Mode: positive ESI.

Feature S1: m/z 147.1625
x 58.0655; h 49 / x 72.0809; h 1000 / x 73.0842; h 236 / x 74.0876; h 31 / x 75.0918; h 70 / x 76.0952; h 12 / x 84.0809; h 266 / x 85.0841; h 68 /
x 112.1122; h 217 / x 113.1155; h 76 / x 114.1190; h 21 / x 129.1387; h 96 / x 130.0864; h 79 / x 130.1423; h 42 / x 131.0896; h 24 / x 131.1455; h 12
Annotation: By mass alone: 75.0918 C3H11N2+, 72.0809 C4H10N+. The spectrum may be mixed. Retention 47 s. CE 40.

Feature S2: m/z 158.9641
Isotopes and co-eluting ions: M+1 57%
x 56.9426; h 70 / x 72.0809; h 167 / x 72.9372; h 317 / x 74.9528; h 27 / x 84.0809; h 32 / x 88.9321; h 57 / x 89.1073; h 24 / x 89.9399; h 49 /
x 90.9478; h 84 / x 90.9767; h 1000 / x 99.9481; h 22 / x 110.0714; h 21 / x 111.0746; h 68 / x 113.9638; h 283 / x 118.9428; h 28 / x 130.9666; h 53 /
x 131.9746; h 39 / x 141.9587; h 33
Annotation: Reads as inorganic or metal-containing ion. Confidence 0.80. Retention 47 s. CE 40.

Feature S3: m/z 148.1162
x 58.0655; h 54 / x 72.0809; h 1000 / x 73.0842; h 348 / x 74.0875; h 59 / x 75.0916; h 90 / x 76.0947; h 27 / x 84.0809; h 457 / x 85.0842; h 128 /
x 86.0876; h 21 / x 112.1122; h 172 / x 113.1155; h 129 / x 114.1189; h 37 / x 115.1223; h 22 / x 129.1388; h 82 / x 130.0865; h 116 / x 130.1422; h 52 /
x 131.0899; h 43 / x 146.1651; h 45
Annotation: Ion formula C6H15N2O2+; adduct and structure open. The selected precursor is its M+1 isotope peak. Confidence 0.98. The spectrum may be mixed. Retention 47 s. CE 40.

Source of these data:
Source: Caenorhabditis elegans
Extract: Unfractionated
Treatment: heat shock
Method: positive mode
Dataset: Heatshock response of C. elegans using IROA (II)
